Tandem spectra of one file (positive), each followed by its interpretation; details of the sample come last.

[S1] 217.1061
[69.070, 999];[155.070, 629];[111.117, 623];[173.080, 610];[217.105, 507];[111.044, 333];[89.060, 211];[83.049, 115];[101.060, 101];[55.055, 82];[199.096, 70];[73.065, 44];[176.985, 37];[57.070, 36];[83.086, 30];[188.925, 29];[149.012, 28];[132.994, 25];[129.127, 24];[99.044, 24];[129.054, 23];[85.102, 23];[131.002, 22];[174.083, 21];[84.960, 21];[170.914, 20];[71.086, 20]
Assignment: Ranked ion formulas (unconfirmed): C10H17O5+ (91% of fragment height). Top candidate: [M+H]+ of C10H16O5. Assuming C10H17O5+: main product ions: 199.096 C10H15O4+, 173.080 C8H13O4+, 155.070 C8H11O3+, 111.117 C8H15+, 111.044 C6H7O2+, 101.060 C5H9O2+, 89.060 C4H9O2+, 83.049 C5H7O+, 73.065 C4H9O+, 69.070 C5H9+, 55.055 C4H7+. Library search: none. tR 212 s.

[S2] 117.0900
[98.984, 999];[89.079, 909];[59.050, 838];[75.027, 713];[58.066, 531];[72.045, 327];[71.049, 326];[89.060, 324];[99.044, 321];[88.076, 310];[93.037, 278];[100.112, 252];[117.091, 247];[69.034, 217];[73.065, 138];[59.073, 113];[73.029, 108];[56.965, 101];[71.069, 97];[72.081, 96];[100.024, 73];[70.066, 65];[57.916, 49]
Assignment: Composition C6H13O2+; not identified further. Much of the strong signal is not assigned to this ion. tR 213 s.

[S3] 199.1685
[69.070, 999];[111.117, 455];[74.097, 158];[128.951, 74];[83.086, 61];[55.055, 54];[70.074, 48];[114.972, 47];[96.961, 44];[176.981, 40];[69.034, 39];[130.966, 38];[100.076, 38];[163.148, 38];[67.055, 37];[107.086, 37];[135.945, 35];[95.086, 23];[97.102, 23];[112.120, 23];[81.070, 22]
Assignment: Likely formula C12H22O2 ([M+H]+, ion C12H23O2+). Confidence 0.90. tR 213 s.
Peak formulas, by exact mass: 55.055 C4H7+ loss of C8H16O2; 69.070 C5H9+ loss of C7H14O2; 83.086 C6H11+ loss of C6H12O2; 111.117 C8H15+ loss of C4H8O2

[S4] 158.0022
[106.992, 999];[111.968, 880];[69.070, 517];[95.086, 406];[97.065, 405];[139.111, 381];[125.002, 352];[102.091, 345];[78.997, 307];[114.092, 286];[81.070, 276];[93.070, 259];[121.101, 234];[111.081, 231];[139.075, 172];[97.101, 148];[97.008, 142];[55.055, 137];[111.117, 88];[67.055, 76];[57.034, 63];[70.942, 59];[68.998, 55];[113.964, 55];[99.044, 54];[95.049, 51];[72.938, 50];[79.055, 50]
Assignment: Fragments with one fitting formula: 57.034 C3H5O+. No confident formula. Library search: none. tR 213 s.

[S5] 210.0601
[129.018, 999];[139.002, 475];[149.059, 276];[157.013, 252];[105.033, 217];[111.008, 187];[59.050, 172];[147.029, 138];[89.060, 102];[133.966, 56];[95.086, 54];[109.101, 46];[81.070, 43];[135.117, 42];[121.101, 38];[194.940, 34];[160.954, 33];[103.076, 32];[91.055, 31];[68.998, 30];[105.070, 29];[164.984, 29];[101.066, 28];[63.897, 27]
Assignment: Likely Citric acid, O=C(O)CC(O)(CC(=O)O)C(=O)O (C6H8O7, [M+NH4]+). Confidence 0.83. tR 213 s.
Candidates for C6H8O7 [M+NH4]+, with the chance of each: Citric acid, O=C(O)CC(O)(CC(=O)O)C(=O)O (83%); something else (17%)
Peak formulas, by exact mass: 59.050 C3H7O+ loss of C3H5NO6; 89.060 C4H9O2+ loss of C2H3NO5; 111.008 C5H3O3+ loss of CH9NO4; 129.018 C5H5O4+ loss of CH7NO3; 147.029 C5H7O5+ loss of CH5NO2; 157.013 C6H5O5+ loss of 2 H2O + NH3

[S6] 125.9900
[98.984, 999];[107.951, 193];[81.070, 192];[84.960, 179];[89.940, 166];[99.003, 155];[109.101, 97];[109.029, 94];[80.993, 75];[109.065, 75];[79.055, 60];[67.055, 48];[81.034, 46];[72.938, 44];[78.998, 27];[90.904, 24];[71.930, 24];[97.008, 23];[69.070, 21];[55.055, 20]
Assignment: No confident formula. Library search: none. tR 214 s.

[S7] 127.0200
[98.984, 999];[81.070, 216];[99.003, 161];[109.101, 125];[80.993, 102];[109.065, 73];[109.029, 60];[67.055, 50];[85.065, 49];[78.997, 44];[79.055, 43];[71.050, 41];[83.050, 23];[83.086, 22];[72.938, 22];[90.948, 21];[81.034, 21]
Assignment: Fragments with one fitting formula: 67.055 C5H7+. No confident formula. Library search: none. tR 214 s.

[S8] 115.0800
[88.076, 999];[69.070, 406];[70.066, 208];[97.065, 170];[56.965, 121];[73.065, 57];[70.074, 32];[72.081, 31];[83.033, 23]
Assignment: No confident formula. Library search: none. tR 214 s.

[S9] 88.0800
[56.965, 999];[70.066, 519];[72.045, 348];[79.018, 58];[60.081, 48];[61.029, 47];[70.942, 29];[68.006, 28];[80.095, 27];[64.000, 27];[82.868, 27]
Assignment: No confident formula. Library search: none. tR 214 s.

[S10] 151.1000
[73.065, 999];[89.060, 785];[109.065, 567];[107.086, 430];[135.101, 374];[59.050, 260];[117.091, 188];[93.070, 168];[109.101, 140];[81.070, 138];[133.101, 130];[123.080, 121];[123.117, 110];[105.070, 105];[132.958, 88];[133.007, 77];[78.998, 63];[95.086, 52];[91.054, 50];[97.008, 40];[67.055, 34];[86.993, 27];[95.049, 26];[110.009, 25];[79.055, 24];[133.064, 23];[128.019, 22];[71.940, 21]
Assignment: Fragments with one fitting formula: 123.080 C8H11O+, 109.101 C8H13+, 109.065 C7H9O+, 107.086 C8H11+, 105.070 C8H9+, 95.086 C7H11+, 93.070 C7H9+, 91.054 C7H7+, 81.070 C6H9+. No confident formula. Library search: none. tR 215 s.

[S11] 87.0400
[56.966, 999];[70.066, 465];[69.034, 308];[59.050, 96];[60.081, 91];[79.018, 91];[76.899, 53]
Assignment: No confident formula. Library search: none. tR 215 s.

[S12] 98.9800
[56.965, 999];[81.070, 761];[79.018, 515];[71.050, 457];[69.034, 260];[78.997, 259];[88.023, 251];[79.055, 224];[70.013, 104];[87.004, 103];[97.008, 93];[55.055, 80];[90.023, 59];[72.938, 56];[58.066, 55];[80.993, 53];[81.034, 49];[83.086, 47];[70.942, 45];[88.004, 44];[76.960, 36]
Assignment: No confident formula. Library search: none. tR 215 s.

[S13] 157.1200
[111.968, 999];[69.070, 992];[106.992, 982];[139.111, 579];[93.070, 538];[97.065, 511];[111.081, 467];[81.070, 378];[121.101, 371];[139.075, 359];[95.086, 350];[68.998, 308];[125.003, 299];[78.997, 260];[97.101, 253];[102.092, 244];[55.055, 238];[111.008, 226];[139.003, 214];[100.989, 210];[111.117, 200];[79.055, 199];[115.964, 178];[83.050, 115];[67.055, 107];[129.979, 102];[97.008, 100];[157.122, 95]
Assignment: Composition C9H17O2+; not identified further. Confidence 0.92. tR 216 s.
Peak formulas, by exact mass: 55.055 C4H7+ loss of C5H10O2; 67.055 C5H7+ loss of C4H10O2; 69.070 C5H9+ loss of C4H8O2; 79.055 C6H7+ loss of C3H10O2; 81.070 C6H9+ loss of C3H8O2; 83.050 C5H7O+ loss of C4H10O; 93.070 C7H9+ loss of C2H8O2; 95.086 C7H11+ loss of C2H6O2; 97.065 C6H9O+ loss of C3H8O; 97.101 C7H13+ loss of C2H4O2; 111.081 C7H11O+ loss of C2H6O; 111.117 C8H15+ loss of CH2O2; 121.101 C9H13+ loss of 2 H2O; 139.111 C9H15O+ loss of H2O; 157.122 precursor

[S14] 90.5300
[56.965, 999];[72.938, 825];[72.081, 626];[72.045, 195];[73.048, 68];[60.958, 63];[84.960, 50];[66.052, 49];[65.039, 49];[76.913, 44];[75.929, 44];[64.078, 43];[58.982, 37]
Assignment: No confident formula. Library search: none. tR 219 s.

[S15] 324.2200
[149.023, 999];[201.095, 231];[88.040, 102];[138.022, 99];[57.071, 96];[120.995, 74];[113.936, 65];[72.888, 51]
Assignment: Fragments with one fitting formula: 88.040 C3H6NO2+, 57.071 C4H9+. Ranked ion formulas (unconfirmed): C15H34NO4S+ (70% of fragment height). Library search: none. tR 219 s.

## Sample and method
Organisms in the study include: Bacteria, Fungi
Mass spectrometer: Q Exactive Plus
Study design: Building material coupons (OSB, MDF, gypsum, mold-resistant gypsum) were naturally inoculated at three locations, then wetted or kept dry at high humidity and swabbed over 30 days. Metabolomics, amplicon sequencing and qPCR were used to follow microbial and metabolic succession.
Sample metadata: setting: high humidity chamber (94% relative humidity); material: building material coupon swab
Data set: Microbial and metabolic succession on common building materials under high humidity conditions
